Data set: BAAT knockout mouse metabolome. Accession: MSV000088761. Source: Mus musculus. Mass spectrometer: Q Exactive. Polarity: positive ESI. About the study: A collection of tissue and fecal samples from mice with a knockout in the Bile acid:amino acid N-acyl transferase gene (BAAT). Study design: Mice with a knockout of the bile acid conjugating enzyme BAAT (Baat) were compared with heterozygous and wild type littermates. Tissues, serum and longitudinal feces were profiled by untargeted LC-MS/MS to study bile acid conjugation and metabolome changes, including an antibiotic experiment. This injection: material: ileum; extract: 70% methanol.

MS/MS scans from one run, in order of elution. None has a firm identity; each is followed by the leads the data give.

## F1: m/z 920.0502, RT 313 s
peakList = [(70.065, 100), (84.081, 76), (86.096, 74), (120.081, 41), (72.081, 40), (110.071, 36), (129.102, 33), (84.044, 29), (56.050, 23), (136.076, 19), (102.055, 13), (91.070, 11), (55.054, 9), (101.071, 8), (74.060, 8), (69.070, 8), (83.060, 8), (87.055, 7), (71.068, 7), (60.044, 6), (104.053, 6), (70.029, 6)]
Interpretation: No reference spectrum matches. No formula scored well. Small ions: 136.076 C8H10NO+, 129.102 C6H13N2O+, 120.081 C8H10N+, 110.071 C5H8N3+, 102.055 C4H8NO2+, 101.071 C4H9N2O+, 87.055 C3H7N2O+, 86.096 C5H12N+, 84.081 C5H10N+, 84.044 C4H6NO+, 83.060 C4H7N2+, 74.060 C3H8NO+, 72.081 C4H10N+, 70.065 C4H8N+, 70.029 C3H4NO+, 69.070 C5H9+, 60.044 C2H6NO+, 56.050 C3H6N+, 55.054 C4H7+. Possible markers: 136.076 (tyrosine immonium), 120.081 (phenylalanine immonium), 110.071 (histidine immonium).

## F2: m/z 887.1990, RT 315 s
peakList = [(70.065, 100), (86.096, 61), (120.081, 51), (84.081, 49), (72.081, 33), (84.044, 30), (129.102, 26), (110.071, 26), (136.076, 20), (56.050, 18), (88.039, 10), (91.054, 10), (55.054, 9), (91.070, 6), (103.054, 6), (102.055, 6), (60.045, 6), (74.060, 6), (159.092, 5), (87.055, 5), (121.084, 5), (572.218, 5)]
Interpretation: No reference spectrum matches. No formula scored well. Small ions: 159.092 C10H11N2+, 136.076 C8H10NO+, 129.102 C6H13N2O+, 120.081 C8H10N+, 110.071 C5H8N3+, 103.054 C8H7+, 102.055 C4H8NO2+, 91.054 C7H7+, 88.039 C3H6NO2+, 87.055 C3H7N2O+, 86.096 C5H12N+, 84.081 C5H10N+, 84.044 C4H6NO+, 74.060 C3H8NO+, 72.081 C4H10N+, 70.065 C4H8N+, 60.045 C2H6NO+, 56.050 C3H6N+, 55.054 C4H7+. Possible markers: 136.076 (tyrosine immonium), 120.081 (phenylalanine immonium), 110.071 (histidine immonium).

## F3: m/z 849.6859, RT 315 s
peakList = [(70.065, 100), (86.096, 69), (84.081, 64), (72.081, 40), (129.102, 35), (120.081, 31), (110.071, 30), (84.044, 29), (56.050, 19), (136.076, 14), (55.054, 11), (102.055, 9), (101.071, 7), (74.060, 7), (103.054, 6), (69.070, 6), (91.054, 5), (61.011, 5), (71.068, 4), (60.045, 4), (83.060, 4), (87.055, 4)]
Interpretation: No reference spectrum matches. No formula scored well. Small ions: 136.076 C8H10NO+, 129.102 C6H13N2O+, 120.081 C8H10N+, 110.071 C5H8N3+, 103.054 C8H7+, 102.055 C4H8NO2+, 101.071 C4H9N2O+, 91.054 C7H7+, 86.096 C5H12N+, 84.081 C5H10N+, 84.044 C4H6NO+, 74.060 C3H8NO+, 72.081 C4H10N+, 70.065 C4H8N+, 69.070 C5H9+, 56.050 C3H6N+, 55.054 C4H7+. Possible markers: 120.081 (phenylalanine immonium), 110.071 (histidine immonium), 86.096 (leucine or isoleucine immonium).
